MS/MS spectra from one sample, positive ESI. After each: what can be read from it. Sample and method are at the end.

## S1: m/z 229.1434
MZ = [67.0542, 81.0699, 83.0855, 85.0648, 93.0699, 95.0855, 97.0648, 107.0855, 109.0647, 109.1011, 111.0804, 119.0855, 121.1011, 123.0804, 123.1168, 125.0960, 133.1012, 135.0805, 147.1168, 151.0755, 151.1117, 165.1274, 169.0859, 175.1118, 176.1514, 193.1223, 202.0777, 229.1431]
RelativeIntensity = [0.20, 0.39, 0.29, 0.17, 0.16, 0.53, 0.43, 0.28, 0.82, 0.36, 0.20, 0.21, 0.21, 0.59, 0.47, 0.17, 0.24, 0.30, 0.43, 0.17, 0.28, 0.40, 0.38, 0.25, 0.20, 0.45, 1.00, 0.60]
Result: The ion is C12H21O4+. (p = 1.00). Elutes at 8.4 min.
Peak formulas, by exact mass: 67.0542: C5H7+ | 81.0699: C6H9+ | 83.0855: C6H11+ | 85.0648: C5H9O+ | 93.0699: C7H9+ | 95.0855: C7H11+ | 97.0648: C6H9O+ | 107.0855: C8H11+ | 109.0647: C7H9O+ | 109.1011: C8H13+ | 111.0804: C7H11O+ | 119.0855: C9H11+ | 133.1012: C10H13+ (C2H8O4 lost) | 135.0805: C9H11O+ (C3H10O3 lost) | 147.1168: C11H15+ (CH6O4 lost) | 151.0755: C9H11O2+ (C3H10O2 lost) | 151.1117: C10H15O+ (C2H6O3 lost) | 165.1274: C11H17O+ (CH2O2 + H2O lost) | 169.0859: C9H13O3+ (C3H8O lost) | 175.1118: C12H15O+ (3 H2O lost) | 193.1223: C12H17O2+ (2 H2O lost) | 229.1431: precursor

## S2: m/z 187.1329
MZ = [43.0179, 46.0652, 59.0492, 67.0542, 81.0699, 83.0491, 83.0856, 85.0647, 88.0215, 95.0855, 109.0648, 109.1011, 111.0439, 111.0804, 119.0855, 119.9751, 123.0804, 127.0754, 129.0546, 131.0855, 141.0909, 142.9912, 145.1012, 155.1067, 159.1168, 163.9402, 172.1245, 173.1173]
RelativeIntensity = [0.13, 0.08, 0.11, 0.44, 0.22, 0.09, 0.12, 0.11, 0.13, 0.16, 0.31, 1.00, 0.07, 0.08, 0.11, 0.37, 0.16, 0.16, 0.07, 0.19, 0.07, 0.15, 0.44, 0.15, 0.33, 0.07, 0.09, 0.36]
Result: Ion C10H19O3+, likely [M+H]+ of C10H18O3; structure open. (p = 0.83). Elutes at 8.3 min.
Peak formulas, by exact mass: 43.0179: C2H3O+ | 59.0492: C3H7O+ | 67.0542: C5H7+ | 81.0699: C6H9+ | 83.0491: C5H7O+ | 83.0856: C6H11+ | 85.0647: C5H9O+ | 95.0855: C7H11+ (C3H8O3 lost) | 109.0648: C7H9O+ (C3H10O2 lost) | 109.1011: C8H13+ (C2H6O3 lost) | 111.0804: C7H11O+ (C3H8O2 lost) | 119.0855: C9H11+ (CH8O3 lost) | 127.0754: C7H11O2+ (C3H8O lost) | 129.0546: C6H9O3+ (C4H10 lost) | 141.0909: C8H13O2+ (C2H6O lost) | 155.1067: C9H15O2+ (CH4O lost) | 173.1173: C9H17O3+ (CH2 lost)

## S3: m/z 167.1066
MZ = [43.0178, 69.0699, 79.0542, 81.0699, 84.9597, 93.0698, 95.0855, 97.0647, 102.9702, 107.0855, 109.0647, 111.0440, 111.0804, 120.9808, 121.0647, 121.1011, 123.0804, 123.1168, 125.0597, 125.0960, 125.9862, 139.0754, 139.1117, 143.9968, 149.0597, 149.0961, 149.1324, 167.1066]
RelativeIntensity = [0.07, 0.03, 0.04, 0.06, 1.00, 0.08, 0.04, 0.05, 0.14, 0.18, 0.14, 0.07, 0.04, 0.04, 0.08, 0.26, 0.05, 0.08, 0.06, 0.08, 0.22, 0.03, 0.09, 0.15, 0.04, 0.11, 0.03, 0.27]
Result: The ion is C10H15O2+. This scan alone may not settle the call. Much of the strong signal is not assigned to this ion. Elutes at 8.2 min.

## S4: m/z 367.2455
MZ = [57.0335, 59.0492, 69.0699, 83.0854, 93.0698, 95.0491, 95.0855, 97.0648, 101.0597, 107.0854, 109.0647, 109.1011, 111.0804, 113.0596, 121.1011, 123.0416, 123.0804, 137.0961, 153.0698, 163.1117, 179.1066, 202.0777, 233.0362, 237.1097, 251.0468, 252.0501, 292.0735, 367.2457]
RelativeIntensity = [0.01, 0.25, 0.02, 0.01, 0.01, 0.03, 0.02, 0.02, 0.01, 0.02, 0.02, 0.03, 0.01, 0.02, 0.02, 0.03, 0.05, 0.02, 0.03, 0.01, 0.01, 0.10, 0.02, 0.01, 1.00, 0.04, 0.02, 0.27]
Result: The ion is C19H36NaO5+. Another ion of the same compound would help confirm this. Much of the strong signal is not assigned to this ion. Elutes at 8.4 min.

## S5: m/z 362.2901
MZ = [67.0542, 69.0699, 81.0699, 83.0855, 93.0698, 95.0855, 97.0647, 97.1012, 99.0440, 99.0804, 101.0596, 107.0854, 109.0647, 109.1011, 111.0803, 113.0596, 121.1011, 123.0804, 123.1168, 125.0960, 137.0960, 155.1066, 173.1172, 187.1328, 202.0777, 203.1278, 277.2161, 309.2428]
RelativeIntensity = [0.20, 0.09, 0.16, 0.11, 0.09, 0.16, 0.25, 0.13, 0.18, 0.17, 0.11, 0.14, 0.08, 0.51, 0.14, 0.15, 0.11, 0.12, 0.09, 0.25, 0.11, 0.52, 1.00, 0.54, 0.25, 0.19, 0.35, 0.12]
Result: Ion C19H40NO5+, likely [M+NH4]+ of C19H36O5; structure open. Likely class: Fatty Acyls. (p = 0.95). Elutes at 8.3 min.
Peak formulas, by exact mass: 67.0542: C5H7+ | 69.0699: C5H9+ | 81.0699: C6H9+ | 83.0855: C6H11+ | 93.0698: C7H9+ | 95.0855: C7H11+ | 97.0647: C6H9O+ | 97.1012: C7H13+ | 99.0440: C5H7O2+ | 99.0804: C6H11O+ | 101.0596: C5H9O2+ | 107.0854: C8H11+ | 109.0647: C7H9O+ | 109.1011: C8H13+ | 111.0803: C7H11O+ | 113.0596: C6H9O2+ | 155.1066: C9H15O2+ | 173.1172: C9H17O3+ | 187.1328: C10H19O3+ | 203.1278: C10H19O4+ | 277.2161: C18H29O2+ (CH11NO3 lost) | 309.2428: C19H33O3+ (2 H2O + NH3 lost)

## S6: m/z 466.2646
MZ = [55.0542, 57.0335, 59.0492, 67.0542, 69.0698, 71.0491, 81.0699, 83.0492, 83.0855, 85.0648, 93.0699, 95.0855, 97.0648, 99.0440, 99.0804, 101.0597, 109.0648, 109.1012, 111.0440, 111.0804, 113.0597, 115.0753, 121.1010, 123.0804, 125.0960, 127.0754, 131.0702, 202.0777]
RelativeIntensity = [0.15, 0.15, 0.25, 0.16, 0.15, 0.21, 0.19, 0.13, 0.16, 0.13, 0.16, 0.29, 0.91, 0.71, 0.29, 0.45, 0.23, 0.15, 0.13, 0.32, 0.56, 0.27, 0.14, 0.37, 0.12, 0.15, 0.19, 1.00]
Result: Ion C21H40NO10+, likely [M+NH4]+ of C21H36O10; structure open. (p = 0.88). Elutes at 8.0 min.
Peak formulas, by exact mass: 55.0542: C4H7+ | 57.0335: C3H5O+ | 59.0492: C3H7O+ | 67.0542: C5H7+ | 69.0698: C5H9+ | 71.0491: C4H7O+ | 81.0699: C6H9+ | 83.0492: C5H7O+ | 83.0855: C6H11+ | 85.0648: C5H9O+ | 93.0699: C7H9+ | 95.0855: C7H11+ | 97.0648: C6H9O+ | 99.0440: C5H7O2+ | 99.0804: C6H11O+ | 101.0597: C5H9O2+ | 109.0648: C7H9O+ | 109.1012: C8H13+ | 111.0440: C6H7O2+ | 111.0804: C7H11O+ | 113.0597: C6H9O2+ | 115.0753: C6H11O2+ | 127.0754: C7H11O2+ | 131.0702: C6H11O3+

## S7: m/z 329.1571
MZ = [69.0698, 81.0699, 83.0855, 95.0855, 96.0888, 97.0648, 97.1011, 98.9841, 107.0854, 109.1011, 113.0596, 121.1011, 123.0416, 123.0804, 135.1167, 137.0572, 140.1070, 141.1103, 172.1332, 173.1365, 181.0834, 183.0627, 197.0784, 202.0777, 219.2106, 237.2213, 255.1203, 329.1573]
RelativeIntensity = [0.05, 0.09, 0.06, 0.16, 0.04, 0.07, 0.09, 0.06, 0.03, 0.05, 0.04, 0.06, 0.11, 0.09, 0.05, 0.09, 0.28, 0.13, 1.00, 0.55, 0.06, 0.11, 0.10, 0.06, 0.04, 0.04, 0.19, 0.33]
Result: Tentative composition C14H26NaO7+. This scan alone may not settle the call. Much of the strong signal is not assigned to this ion. Elutes at 8.3 min.

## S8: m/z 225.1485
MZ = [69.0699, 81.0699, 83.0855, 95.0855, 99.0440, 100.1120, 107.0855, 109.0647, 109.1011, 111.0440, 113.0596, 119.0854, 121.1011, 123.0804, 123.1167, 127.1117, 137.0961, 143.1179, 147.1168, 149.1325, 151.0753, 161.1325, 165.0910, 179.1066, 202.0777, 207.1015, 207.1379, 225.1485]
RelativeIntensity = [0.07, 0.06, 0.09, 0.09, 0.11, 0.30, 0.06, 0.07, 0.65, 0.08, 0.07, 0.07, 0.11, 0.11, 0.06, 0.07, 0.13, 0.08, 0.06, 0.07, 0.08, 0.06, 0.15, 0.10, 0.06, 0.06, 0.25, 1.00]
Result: Ion C13H21O3+, likely [M+H]+ of C13H20O3; structure open. (p = 0.73). Elutes at 8.0 min.
Peak formulas, by exact mass: 69.0699: C5H9+ | 81.0699: C6H9+ | 83.0855: C6H11+ | 95.0855: C7H11+ | 99.0440: C5H7O2+ | 107.0855: C8H11+ | 109.0647: C7H9O+ | 109.1011: C8H13+ | 111.0440: C6H7O2+ | 113.0596: C6H9O2+ | 119.0854: C9H11+ | 127.1117: C8H15O+ (C5H6O2 lost) | 147.1168: C11H15+ (C2H6O3 lost) | 149.1325: C11H17+ (C2H4O3 lost) | 151.0753: C9H11O2+ (C4H10O lost) | 161.1325: C12H17+ (CH2O2 + H2O lost) | 165.0910: C10H13O2+ (C3H8O lost) | 179.1066: C11H15O2+ (C2H6O lost) | 207.1379: C13H19O2+ (H2O lost) | 225.1485: precursor

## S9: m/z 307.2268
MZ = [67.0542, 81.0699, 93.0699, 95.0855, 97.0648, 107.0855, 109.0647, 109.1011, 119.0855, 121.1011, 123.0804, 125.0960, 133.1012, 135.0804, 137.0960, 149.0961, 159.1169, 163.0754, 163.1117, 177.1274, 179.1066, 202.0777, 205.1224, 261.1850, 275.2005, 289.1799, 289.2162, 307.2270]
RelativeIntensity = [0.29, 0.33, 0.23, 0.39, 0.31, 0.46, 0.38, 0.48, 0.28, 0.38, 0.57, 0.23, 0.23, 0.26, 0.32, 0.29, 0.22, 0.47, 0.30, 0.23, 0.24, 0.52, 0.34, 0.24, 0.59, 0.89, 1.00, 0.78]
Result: Ion C19H31O3+, likely [M+H]+ of C19H30O3; structure open. (p = 0.72). Elutes at 8.3 min.
Peak formulas, by exact mass: 67.0542: C5H7+ | 81.0699: C6H9+ | 93.0699: C7H9+ | 95.0855: C7H11+ | 97.0648: C6H9O+ | 107.0855: C8H11+ | 109.0647: C7H9O+ | 109.1011: C8H13+ | 119.0855: C9H11+ | 133.1012: C10H13+ | 135.0804: C9H11O+ | 149.0961: C10H13O+ | 159.1169: C12H15+ | 163.0754: C10H11O2+ | 163.1117: C11H15O+ | 177.1274: C12H17O+ | 179.1066: C11H15O2+ | 205.1224: C13H17O2+ | 261.1850: C17H25O2+ (C2H6O lost) | 275.2005: C18H27O2+ (CH4O lost) | 289.2162: C19H29O2+ (H2O lost) | 307.2270: precursor

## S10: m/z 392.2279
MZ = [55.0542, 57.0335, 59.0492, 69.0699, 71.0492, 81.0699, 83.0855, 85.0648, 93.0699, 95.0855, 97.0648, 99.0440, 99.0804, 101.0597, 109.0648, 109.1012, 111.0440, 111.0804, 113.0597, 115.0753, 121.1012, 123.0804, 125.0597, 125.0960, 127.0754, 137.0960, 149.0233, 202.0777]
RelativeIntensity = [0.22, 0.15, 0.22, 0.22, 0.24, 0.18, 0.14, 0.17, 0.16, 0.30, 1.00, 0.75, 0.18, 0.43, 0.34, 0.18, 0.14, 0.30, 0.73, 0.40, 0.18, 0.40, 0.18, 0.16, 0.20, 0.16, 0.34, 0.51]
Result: Ion C18H34NO8+, likely [M+NH4]+ of C18H30O8; structure open. (p = 0.82). Elutes at 8.2 min.
Peak formulas, by exact mass: 55.0542: C4H7+ | 57.0335: C3H5O+ | 59.0492: C3H7O+ | 69.0699: C5H9+ | 71.0492: C4H7O+ | 81.0699: C6H9+ | 83.0855: C6H11+ | 85.0648: C5H9O+ | 93.0699: C7H9+ | 95.0855: C7H11+ | 97.0648: C6H9O+ | 99.0440: C5H7O2+ | 99.0804: C6H11O+ | 101.0597: C5H9O2+ | 109.0648: C7H9O+ | 109.1012: C8H13+ | 111.0440: C6H7O2+ | 111.0804: C7H11O+ | 113.0597: C6H9O2+ | 115.0753: C6H11O2+ | 125.0597: C7H9O2+ | 127.0754: C7H11O2+ | 149.0233: C8H5O3+

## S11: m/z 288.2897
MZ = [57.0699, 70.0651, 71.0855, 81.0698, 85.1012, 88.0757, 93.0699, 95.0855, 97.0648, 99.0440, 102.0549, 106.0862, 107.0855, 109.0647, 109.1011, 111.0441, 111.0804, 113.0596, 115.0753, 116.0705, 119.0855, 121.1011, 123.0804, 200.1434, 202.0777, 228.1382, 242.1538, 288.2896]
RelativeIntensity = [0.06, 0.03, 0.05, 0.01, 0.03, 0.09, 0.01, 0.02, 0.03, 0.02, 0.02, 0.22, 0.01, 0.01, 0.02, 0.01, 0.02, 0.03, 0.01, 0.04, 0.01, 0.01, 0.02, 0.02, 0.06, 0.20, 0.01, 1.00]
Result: Tentative composition C17H38NO2+. (p = 0.87). Elutes at 8.2 min.
Peak formulas, by exact mass: 57.0699: C4H9+ | 70.0651: C4H8N+ | 71.0855: C5H11+ | 81.0698: C6H9+ | 85.1012: C6H13+ | 88.0757: C4H10NO+ | 93.0699: C7H9+ | 95.0855: C7H11+ | 97.0648: C6H9O+ | 106.0862: C4H12NO2+ | 107.0855: C8H11+ | 109.1011: C8H13+ | 111.0804: C7H11O+ | 115.0753: C6H11O2+ | 288.2896: precursor
Chance of each structure for C17H34O2 [M+NH4]+: 25% Methyl hexadecanoate, CCCCCCCCCCCCCCCC(=O)OC | 10% FA 17:0, CCCCCCCCCCCCCCCCC(=O)O | 65% something else

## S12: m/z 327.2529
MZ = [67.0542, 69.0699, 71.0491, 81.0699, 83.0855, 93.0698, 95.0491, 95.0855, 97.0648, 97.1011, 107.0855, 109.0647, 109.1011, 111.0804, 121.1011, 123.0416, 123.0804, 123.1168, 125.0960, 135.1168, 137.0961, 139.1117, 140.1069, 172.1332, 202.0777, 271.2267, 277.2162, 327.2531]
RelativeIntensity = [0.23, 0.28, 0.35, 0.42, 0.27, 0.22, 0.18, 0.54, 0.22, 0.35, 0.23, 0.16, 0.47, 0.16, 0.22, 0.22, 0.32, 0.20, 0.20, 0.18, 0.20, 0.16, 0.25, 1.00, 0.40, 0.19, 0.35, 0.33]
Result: Ion C19H35O4+, likely [M+H]+ of C19H34O4; structure open. (p = 0.77). Elutes at 8.3 min.
Peak formulas, by exact mass: 67.0542: C5H7+ | 69.0699: C5H9+ | 71.0491: C4H7O+ | 81.0699: C6H9+ | 83.0855: C6H11+ | 93.0698: C7H9+ | 95.0491: C6H7O+ | 95.0855: C7H11+ | 97.0648: C6H9O+ | 97.1011: C7H13+ | 107.0855: C8H11+ | 109.0647: C7H9O+ | 109.1011: C8H13+ | 111.0804: C7H11O+ | 135.1168: C10H15+ | 139.1117: C9H15O+ | 271.2267: C16H31O3+ (C3H4O lost) | 277.2162: C18H29O2+ (CH6O2 lost) | 327.2531: precursor

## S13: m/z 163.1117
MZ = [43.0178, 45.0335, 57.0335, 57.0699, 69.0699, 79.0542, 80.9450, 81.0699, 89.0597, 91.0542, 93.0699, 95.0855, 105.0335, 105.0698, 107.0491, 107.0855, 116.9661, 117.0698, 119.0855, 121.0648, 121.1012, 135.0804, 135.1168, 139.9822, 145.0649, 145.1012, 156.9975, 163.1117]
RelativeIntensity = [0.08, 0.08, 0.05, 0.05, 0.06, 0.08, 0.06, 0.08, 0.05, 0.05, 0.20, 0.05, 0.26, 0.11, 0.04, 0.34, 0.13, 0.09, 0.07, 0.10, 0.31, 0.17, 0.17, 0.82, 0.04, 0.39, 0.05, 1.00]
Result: The ion is C11H15O+. (p = 1.00). Elutes at 8.1 min.
Peak formulas, by exact mass: 43.0178: C2H3O+ | 45.0335: C2H5O+ | 57.0335: C3H5O+ | 57.0699: C4H9+ | 69.0699: C5H9+ (C6H6O lost) | 79.0542: C6H7+ (C5H8O lost) | 81.0699: C6H9+ (C5H6O lost) | 91.0542: C7H7+ (C4H8O lost) | 93.0699: C7H9+ (C4H6O lost) | 95.0855: C7H11+ (C4H4O lost) | 105.0335: C7H5O+ (C4H10 lost) | 105.0698: C8H9+ (C3H6O lost) | 107.0491: C7H7O+ (C4H8 lost) | 107.0855: C8H11+ (C3H4O lost) | 117.0698: C9H9+ (C2H6O lost) | 119.0855: C9H11+ (C2H4O lost) | 121.0648: C8H9O+ (C3H6 lost) | 135.0804: C9H11O+ (C2H4 lost) | 135.1168: C10H15+ (CO lost) | 145.1012: C11H13+ (H2O lost) | 163.1117: precursor

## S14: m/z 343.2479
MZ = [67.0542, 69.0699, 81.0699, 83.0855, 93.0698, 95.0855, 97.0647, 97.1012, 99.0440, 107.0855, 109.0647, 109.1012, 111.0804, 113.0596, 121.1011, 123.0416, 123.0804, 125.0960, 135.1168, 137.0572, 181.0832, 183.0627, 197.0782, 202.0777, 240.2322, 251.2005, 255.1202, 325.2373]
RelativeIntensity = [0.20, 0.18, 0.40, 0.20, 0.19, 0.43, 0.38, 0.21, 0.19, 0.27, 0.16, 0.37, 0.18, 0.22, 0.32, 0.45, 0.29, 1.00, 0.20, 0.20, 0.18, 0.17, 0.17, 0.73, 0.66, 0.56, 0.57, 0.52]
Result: Ion C19H35O5+, likely [M+H]+ of C19H34O5; structure open. (p = 0.77). Elutes at 8.2 min.
Peak formulas, by exact mass: 67.0542: C5H7+ | 69.0699: C5H9+ | 81.0699: C6H9+ | 83.0855: C6H11+ | 93.0698: C7H9+ | 95.0855: C7H11+ | 97.0647: C6H9O+ | 97.1012: C7H13+ | 99.0440: C5H7O2+ | 107.0855: C8H11+ | 109.0647: C7H9O+ | 109.1012: C8H13+ | 111.0804: C7H11O+ | 113.0596: C6H9O2+ | 135.1168: C10H15+ | 251.2005: C16H27O2+ (C3H8O3 lost) | 325.2373: C19H33O4+ (H2O lost)

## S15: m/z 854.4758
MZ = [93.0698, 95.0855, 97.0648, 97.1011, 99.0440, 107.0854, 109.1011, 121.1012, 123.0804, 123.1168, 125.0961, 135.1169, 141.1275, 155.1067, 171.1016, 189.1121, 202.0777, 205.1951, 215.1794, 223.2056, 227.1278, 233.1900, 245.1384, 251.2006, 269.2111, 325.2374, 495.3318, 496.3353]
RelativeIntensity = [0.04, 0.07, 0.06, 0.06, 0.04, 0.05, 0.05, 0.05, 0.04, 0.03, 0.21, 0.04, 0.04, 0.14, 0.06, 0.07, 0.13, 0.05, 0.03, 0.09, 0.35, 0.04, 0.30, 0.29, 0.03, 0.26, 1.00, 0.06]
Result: Fragments with one fitting formula: 171.1016 C9H15O3+, 155.1067 C9H15O2+, 97.1011 C7H13+, 97.0648 C6H9O+, 95.0855 C7H11+. Elutes at 8.5 min.

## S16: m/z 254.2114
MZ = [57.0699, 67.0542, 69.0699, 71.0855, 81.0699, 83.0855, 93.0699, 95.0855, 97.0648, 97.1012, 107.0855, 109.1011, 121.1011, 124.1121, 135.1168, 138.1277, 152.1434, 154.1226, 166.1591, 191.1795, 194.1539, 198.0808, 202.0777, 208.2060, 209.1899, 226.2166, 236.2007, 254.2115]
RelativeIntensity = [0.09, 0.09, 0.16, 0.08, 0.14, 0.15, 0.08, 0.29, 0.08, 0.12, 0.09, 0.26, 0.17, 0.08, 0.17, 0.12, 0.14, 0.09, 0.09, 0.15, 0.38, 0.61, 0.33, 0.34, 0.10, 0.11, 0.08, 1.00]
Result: Tentative composition C15H28NO2+. (p = 0.81). Elutes at 8.2 min.
Peak formulas, by exact mass: 57.0699: C4H9+ | 67.0542: C5H7+ | 69.0699: C5H9+ | 71.0855: C5H11+ | 81.0699: C6H9+ | 83.0855: C6H11+ | 93.0699: C7H9+ | 95.0855: C7H11+ | 97.0648: C6H9O+ | 97.1012: C7H13+ | 107.0855: C8H11+ | 109.1011: C8H13+ | 124.1121: C8H14N+ | 135.1168: C10H15+ | 138.1277: C9H16N+ | 152.1434: C10H18N+ | 154.1226: C9H16NO+ | 166.1591: C11H20N+ (C4H8O2 lost) | 191.1795: C14H23+ (CH5NO2 lost) | 194.1539: C12H20NO+ (C3H8O lost) | 208.2060: C14H26N+ (CH2O2 lost) | 209.1899: C14H25O+ (CH3NO lost) | 226.2166: C14H28NO+ (CO lost) | 236.2007: C15H26NO+ (H2O lost) | 254.2115: precursor

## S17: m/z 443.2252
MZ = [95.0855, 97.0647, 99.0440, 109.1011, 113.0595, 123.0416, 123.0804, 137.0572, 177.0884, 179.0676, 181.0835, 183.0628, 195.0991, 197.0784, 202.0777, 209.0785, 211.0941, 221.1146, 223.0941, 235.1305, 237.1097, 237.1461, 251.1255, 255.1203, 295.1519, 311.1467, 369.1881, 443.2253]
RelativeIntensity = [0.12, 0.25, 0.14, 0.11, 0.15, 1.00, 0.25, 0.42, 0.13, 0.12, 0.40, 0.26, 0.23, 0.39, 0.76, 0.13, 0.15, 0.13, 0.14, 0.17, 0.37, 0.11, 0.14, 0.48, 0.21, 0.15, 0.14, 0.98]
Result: Ion C20H36NaO9+, likely [M+Na]+ of C20H36O9; structure open. (p = 0.73). Elutes at 8.0 min.
Peak formulas, by exact mass: 95.0855: C7H11+ | 97.0647: C6H9O+ | 99.0440: C5H7O2+ | 109.1011: C8H13+ | 113.0595: C6H9O2+ | 123.0416: C5H8NaO2+ | 137.0572: C6H10NaO2+ | 177.0884: C9H14NaO2+ | 179.0676: C8H12NaO3+ | 181.0835: C8H14NaO3+ | 183.0628: C7H12NaO4+ | 195.0991: C9H16NaO3+ | 197.0784: C8H14NaO4+ | 209.0785: C9H14NaO4+ | 211.0941: C9H16NaO4+ | 221.1146: C11H18NaO3+ | 223.0941: C10H16NaO4+ | 235.1305: C12H20NaO3+ | 237.1097: C11H18NaO4+ | 237.1461: C12H22NaO3+ | 251.1255: C12H20NaO4+ | 255.1203: C11H20NaO5+ | 295.1519: C14H24NaO5+ | 311.1467: C14H24NaO6+ | 369.1881: C17H30NaO7+ (C3H6O2 lost) | 443.2253: precursor

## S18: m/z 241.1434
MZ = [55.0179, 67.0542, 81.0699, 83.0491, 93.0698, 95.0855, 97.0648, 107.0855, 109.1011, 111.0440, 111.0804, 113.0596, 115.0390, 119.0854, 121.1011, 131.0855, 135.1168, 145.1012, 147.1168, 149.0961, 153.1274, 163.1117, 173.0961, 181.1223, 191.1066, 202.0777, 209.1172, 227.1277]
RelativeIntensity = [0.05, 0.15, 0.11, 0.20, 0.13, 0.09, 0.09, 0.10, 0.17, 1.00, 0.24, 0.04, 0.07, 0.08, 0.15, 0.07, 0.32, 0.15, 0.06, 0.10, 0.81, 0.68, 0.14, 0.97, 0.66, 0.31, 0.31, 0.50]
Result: Ion C13H21O4+, likely [M+H]+ of C13H20O4; structure open. (p = 0.72). Elutes at 8.5 min.
Peak formulas, by exact mass: 55.0179: C3H3O+ | 67.0542: C5H7+ | 81.0699: C6H9+ | 83.0491: C5H7O+ | 93.0698: C7H9+ | 95.0855: C7H11+ | 97.0648: C6H9O+ | 107.0855: C8H11+ | 109.1011: C8H13+ | 111.0440: C6H7O2+ | 111.0804: C7H11O+ | 113.0596: C6H9O2+ | 115.0390: C5H7O3+ | 119.0854: C9H11+ | 131.0855: C10H11+ | 135.1168: C10H15+ | 145.1012: C11H13+ (C2H8O4 lost) | 147.1168: C11H15+ (C2H6O4 lost) | 149.0961: C10H13O+ (C3H8O3 lost) | 153.1274: C10H17O+ (C3H4O3 lost) | 163.1117: C11H15O+ (C2H6O3 lost) | 173.0961: C12H13O+ (CH8O3 lost) | 181.1223: C11H17O2+ (C2H4O2 lost) | 191.1066: C12H15O2+ (CH6O2 lost) | 209.1172: C12H17O3+ (CH4O lost) | 227.1277: C12H19O4+ (CH2 lost)
Chance of each structure for C13H20O4 [M+H]+: 9% methyl 7-(3-hydroxy-5-oxocyclopenten-1-yl)heptanoate, COC(=O)CCCCCCC1=CC(O)CC1=O | 9% methyl 7-(2,5-dioxocyclopentyl)heptanoate, COC(=O)CCCCCCC1C(=O)CCC1=O | 4% methyl 7-(2-methyl-5-oxo-2H-furan-4-yl)heptanoate, COC(=O)CCCCCCC1=CC(C)OC1=O | 4% methyl 7-(4-hydroxy-5-oxocyclopenten-1-yl)heptanoate, COC(=O)CCCCCCC1=CCC(O)C1=O | 74% something else

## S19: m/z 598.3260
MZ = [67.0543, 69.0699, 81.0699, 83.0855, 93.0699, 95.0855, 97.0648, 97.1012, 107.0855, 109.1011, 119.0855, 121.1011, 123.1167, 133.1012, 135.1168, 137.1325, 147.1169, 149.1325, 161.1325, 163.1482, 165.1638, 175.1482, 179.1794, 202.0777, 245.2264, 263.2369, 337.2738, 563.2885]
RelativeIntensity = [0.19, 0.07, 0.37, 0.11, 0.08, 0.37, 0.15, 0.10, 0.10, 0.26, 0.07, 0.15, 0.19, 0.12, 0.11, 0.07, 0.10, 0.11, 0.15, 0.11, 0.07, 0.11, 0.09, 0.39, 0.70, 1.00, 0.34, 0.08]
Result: Tentatively the lipid SQMG 18:2 (C27H48O11S, [M+NH4]+). (p = 0.57). Elutes at 8.5 min.
Peak formulas, by exact mass: 67.0543: C5H7+ | 69.0699: C5H9+ | 81.0699: C6H9+ | 83.0855: C6H11+ | 93.0699: C7H9+ | 95.0855: C7H11+ | 97.0648: C6H9O+ | 97.1012: C7H13+ | 107.0855: C8H11+ | 109.1011: C8H13+ | 119.0855: C9H11+ | 133.1012: C10H13+ | 135.1168: C10H15+ | 137.1325: C10H17+ | 147.1169: C11H15+ | 149.1325: C11H17+ | 161.1325: C12H17+ | 163.1482: C12H19+ | 165.1638: C12H21+ | 175.1482: C13H19+ | 179.1794: C13H23+ | 245.2264: C18H29+ | 263.2369: C18H31O+ | 337.2738: C21H37O3+ | 563.2885: C27H47O10S+ (H2O + NH3 lost)

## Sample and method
Source given for the study: environmental samples
Study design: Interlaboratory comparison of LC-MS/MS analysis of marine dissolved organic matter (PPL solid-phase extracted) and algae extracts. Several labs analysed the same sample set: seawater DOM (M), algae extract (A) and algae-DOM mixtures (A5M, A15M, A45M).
Extract: PPL solid-phase extraction
Material: algae extract
Method: laboratory 19
Data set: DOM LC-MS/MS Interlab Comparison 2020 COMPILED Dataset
